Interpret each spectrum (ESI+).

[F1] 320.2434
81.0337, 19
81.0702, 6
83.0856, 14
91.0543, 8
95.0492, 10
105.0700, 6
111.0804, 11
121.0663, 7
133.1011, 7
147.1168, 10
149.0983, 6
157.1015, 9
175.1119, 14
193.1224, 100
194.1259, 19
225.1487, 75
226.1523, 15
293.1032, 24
Best ion formula, uncertain: C16H34NO5+. The call may need more than this one scan. Some main peaks are unassigned, so the spectrum may be mixed. RT = 229 s

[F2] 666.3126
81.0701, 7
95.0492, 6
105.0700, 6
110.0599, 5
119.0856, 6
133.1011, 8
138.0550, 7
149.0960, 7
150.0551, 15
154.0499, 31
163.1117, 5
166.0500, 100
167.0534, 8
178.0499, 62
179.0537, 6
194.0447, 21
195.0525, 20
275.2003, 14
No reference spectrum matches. Formula candidates: C33H48NO13+ 0.36. By mass alone: 133.1011 C10H13+, 119.0856 C9H11+, 105.0700 C8H9+, 81.0701 C6H9+. RT = 229 s

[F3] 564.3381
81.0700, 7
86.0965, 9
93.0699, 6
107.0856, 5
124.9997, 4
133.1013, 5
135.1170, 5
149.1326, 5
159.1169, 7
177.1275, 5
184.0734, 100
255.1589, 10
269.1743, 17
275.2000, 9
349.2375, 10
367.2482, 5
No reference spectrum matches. Formula: undetermined. By mass alone: 159.1169 C12H15+, 135.1170 C10H15+, 133.1013 C10H13+, 107.0856 C8H11+, 93.0699 C7H9+, 86.0965 C5H12N+, 81.0700 C6H9+. RT = 230 s

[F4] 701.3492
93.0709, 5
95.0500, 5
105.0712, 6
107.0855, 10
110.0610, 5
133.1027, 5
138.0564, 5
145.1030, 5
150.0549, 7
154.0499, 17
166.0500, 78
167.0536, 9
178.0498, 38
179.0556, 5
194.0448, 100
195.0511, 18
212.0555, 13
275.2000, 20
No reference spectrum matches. Formula candidates: C40H47F2N4O5+ 0.46. By mass alone: 107.0855 C8H11+. RT = 230 s

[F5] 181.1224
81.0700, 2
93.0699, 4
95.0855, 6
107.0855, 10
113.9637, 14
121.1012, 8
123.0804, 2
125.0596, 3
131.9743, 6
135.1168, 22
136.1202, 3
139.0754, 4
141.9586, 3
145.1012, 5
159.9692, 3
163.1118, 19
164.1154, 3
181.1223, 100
Likely Dihydroactinidiolide, CC1(C)CCCC2(C)OC(=O)C=C12 (C11H16O2, [M+H]+). Class: Benzofurans. Confidence 0.81. RT = 230 s.
Annotated peaks: 81.0700 = C6H9+; 93.0699 = C7H9+ (C4H8O2 lost); 95.0855 = C7H11+ (C4H6O2 lost); 107.0855 = C8H11+ (C3H6O2 lost); 123.0804 = C8H11O+ (C3H6O lost); 125.0596 = C7H9O2+ (C4H8 lost); 135.1168 = C10H15+ (CH2O2 lost); 139.0754 = C8H11O2+ (C3H6 lost); 145.1012 = C11H13+ (2 H2O lost); 163.1118 = C11H15O+ (H2O lost); 181.1223 = precursor
Structure candidates for C11H16O2 [M+H]+, most likely first: Dihydroactinidiolide, CC1(C)CCCC2(C)OC(=O)C=C12: 0.81; other: 0.19

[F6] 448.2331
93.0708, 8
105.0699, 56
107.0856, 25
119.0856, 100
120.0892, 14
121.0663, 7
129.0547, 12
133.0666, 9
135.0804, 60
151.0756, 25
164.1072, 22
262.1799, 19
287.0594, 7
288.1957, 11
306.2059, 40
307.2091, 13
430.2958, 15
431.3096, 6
Best ion formula, uncertain: C24H34NO7+. Confidence 0.77. RT = 231 s.
Annotated peaks: 93.0708 = C7H9+; 105.0699 = C8H9+; 107.0856 = C8H11+; 119.0856 = C9H11+; 129.0547 = C6H9O3+; 135.0804 = C9H11O+; 151.0756 = C9H11O2+; 164.1072 = C10H14NO+; 262.1799 = C16H24NO2+; 288.1957 = C18H26NO2+; 306.2059 = C18H28NO3+

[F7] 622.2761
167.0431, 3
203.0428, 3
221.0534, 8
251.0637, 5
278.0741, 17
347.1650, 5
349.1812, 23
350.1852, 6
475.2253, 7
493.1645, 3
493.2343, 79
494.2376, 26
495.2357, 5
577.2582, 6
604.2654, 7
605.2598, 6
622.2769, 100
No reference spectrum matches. Formula candidates: C33H40N3O9+ 0.12. Precursor loses C5H7NO3 to 493.2343. RT = 232 s

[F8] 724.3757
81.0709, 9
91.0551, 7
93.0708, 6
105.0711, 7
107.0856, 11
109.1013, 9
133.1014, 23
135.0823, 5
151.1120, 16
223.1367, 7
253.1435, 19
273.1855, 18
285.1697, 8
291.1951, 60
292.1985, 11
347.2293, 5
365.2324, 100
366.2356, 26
Ion C33H58NO16+, likely [M+NH4]+ of C33H54O16; structure open. This ion alone may not settle the call. Confidence 0.77. RT = 232 s.
Annotated peaks: 81.0709 = C6H9+; 91.0551 = C7H7+; 93.0708 = C7H9+; 107.0856 = C8H11+; 109.1013 = C8H13+; 133.1014 = C10H13+; 151.1120 = C10H15O+; 253.1435 = C14H21O4+; 273.1855 = C18H25O2+; 285.1697 = C15H25O5+; 291.1951 = C18H27O3+; 365.2324 = C21H33O5+

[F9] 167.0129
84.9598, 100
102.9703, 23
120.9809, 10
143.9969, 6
Probably not a sample metabolite as such: calcium adduct ion, CaC5H7N2O2+. Confidence 0.89. RT = 233 s

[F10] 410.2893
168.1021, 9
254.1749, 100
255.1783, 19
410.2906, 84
Best ion formula, uncertain: C23H40NO5+. This scan alone may not settle the call. Confidence 0.71. RT = 233 s.
Annotated peaks: 168.1021 = C9H14NO2+; 254.1749 = C14H24NO3+; 410.2906 = precursor

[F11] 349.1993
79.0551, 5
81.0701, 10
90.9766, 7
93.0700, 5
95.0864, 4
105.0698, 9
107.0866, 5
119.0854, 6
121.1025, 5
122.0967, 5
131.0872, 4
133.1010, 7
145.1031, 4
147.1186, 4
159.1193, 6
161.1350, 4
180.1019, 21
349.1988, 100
Best ion formula, uncertain: C20H29O5+. This scan alone may not settle the call. RT = 234 s

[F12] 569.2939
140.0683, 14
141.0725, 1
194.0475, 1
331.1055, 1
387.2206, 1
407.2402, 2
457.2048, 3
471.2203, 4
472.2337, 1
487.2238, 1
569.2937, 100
Best ion formula, uncertain: C27H46NaO11+. This ion alone may not settle the call. RT = 234 s

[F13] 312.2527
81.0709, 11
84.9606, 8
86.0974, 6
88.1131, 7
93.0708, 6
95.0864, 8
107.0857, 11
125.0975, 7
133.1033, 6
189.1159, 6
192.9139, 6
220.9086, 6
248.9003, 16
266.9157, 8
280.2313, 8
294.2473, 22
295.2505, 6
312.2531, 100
Best ion formula, uncertain: C18H34NO3+. RT = 234 s

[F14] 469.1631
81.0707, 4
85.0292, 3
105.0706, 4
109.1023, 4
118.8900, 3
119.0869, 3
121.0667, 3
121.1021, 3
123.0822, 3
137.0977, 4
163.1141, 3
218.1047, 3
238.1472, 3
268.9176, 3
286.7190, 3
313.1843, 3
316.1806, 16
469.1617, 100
Best ion formula, uncertain: C24H30KO7+. This ion alone may not settle the call. RT = 235 s

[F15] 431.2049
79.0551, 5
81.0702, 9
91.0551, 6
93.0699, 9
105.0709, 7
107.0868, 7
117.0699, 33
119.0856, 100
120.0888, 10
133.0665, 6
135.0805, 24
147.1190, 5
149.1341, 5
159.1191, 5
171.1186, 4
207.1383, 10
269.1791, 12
Best ion formula, uncertain: C24H31O7+. Confidence 0.63. RT = 235 s.
Annotated peaks: 79.0551 = C6H7+; 81.0702 = C6H9+; 91.0551 = C7H7+; 93.0699 = C7H9+; 105.0709 = C8H9+; 117.0699 = C9H9+; 119.0856 = C9H11+; 135.0805 = C9H11O+; 207.1383 = C13H19O2+

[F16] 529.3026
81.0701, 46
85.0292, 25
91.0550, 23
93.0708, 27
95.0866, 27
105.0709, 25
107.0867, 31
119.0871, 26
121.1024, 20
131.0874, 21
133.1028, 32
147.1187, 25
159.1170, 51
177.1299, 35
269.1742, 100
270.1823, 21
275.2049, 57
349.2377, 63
Best ion formula, uncertain: C27H45O10+. This scan alone may not settle the call. Confidence 0.87. RT = 236 s.
Annotated peaks: 81.0701 = C6H9+; 85.0292 = C4H5O2+; 91.0550 = C7H7+; 93.0708 = C7H9+; 95.0866 = C7H11+; 105.0709 = C8H9+; 159.1170 = C12H15+; 269.1742 = C15H25O4+; 349.2377 = C21H33O4+

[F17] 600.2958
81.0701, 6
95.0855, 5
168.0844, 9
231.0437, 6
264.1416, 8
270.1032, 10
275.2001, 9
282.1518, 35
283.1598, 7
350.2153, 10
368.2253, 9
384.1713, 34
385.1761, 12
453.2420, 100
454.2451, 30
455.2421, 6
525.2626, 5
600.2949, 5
Best ion formula, uncertain: C28H46N3O9S+. This ion alone may not settle the call. Confidence 0.62. RT = 236 s.
Annotated peaks: 81.0701 = C6H9+; 95.0855 = C7H11+; 168.0844 = C9H14NS+; 264.1416 = C15H22NOS+; 270.1032 = C18H12N3+; 275.2001 = C18H27O2+; 282.1518 = C15H24NO2S+; 350.2153 = C20H32NO2S+; 368.2253 = C20H34NO3S+; 384.1713 = C18H28N2O5S+•; 453.2420 = C23H37N2O5S+; 525.2626 = C26H41N2O7S+ (C2H5NO2 lost); 600.2949 = precursor

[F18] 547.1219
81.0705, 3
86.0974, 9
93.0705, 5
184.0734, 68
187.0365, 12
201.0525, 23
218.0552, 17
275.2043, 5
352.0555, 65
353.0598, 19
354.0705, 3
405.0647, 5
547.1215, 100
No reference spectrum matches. Formula: undetermined. By mass alone: 93.0705 C7H9+, 86.0974 C5H12N+. RT = 236 s

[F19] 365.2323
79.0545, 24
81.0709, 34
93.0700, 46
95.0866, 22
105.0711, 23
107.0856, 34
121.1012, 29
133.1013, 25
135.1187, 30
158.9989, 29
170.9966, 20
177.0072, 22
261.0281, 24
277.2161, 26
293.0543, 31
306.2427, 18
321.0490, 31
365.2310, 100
Best ion formula, uncertain: C21H33O5+. This scan alone may not settle the call. RT = 237 s

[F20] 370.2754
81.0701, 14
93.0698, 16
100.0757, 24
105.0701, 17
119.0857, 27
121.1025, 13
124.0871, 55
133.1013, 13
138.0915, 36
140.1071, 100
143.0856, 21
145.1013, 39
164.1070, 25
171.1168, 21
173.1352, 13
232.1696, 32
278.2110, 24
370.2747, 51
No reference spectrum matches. Formula: undetermined. By mass alone: 171.1168 C13H15+, 145.1013 C11H13+, 143.0856 C11H11+, 133.1013 C10H13+, 119.0857 C9H11+, 105.0701 C8H9+, 93.0698 C7H9+, 81.0701 C6H9+. RT = 237 s

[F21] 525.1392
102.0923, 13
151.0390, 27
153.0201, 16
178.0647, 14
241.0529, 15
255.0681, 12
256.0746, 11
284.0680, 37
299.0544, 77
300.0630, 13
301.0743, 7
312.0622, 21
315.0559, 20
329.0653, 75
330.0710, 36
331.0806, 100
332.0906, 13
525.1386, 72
Ion C27H25O11+, likely [M+H]+ of C27H24O11; structure open. Confidence 0.80. RT = 237 s.
Annotated peaks: 151.0390 = C8H7O3+; 256.0746 = C15H12O4+•; 284.0680 = C16H12O5+•; 299.0544 = C16H11O6+; 300.0630 = C16H12O6+•; 312.0622 = C17H12O6+•; 329.0653 = C17H13O7+; 331.0806 = C17H15O7+; 332.0906 = C17H16O7+•; 525.1386 = precursor
Structure candidates for C27H24O11 [M+H]+, most likely first: COc1cc(C(=O)C(CO)Oc2c(OC)cc(-c3cc(=O)c4c(O)cc(O)cc4o3)cc2OC)ccc1O (in silico): 0.20; other: 0.80

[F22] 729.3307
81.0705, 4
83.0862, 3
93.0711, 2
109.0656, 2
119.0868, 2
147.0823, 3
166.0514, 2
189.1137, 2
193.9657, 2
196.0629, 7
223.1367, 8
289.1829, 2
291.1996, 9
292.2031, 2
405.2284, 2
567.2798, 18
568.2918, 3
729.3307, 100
Best ion formula, uncertain: C33H54NaO16+. This scan alone may not settle the call. RT = 238 s

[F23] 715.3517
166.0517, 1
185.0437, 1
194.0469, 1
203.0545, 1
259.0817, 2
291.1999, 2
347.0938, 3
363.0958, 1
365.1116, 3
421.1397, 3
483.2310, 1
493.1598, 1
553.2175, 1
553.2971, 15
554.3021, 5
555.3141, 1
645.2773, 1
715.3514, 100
Ion C33H56NaO15+, likely [M+Na]+ of C33H56O15; structure open. This scan alone may not settle the call. Confidence 0.90. RT = 239 s.
Annotated peaks: 185.0437 = C8H9O5+; 203.0545 = C8H11O6+; 259.0817 = C11H15O7+; 347.0938 = C12H20NaO10+; 553.2971 = C27H46NaO10+; 715.3514 = precursor

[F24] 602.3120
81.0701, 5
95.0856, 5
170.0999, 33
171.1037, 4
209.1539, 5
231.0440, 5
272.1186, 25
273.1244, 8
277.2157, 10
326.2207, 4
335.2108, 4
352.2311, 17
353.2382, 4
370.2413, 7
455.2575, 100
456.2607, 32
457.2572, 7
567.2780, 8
Best ion formula, uncertain: C28H48N3O9S+. This ion alone may not settle the call. Confidence 0.57. RT = 240 s.
Annotated peaks: 81.0701 = C6H9+; 95.0856 = C7H11+; 170.0999 = C9H16NS+; 209.1539 = C13H21O2+; 272.1186 = C18H14N3+; 277.2157 = C18H29O2+; 352.2311 = C20H34NO2S+; 370.2413 = C20H36NO3S+; 455.2575 = C23H39N2O5S+

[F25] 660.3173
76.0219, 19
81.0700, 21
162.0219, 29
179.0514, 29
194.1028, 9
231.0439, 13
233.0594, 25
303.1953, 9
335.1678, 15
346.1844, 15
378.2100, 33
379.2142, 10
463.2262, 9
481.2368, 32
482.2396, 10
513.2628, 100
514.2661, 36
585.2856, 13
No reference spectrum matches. Formula: undetermined. Precursor loses C2H5NO2 to 585.2856. By mass alone: 81.0700 C6H9+. RT = 241 s

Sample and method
Source: Zea mays
Acquired on: Q-Exactive
Study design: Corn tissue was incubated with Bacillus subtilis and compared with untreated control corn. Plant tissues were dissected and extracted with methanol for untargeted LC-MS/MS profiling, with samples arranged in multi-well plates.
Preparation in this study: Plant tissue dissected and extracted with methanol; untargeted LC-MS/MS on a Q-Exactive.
Extract: methanol
Material: corn plant tissue
Treatment: untreated control
Study: Corn-Bacillus Interaction V
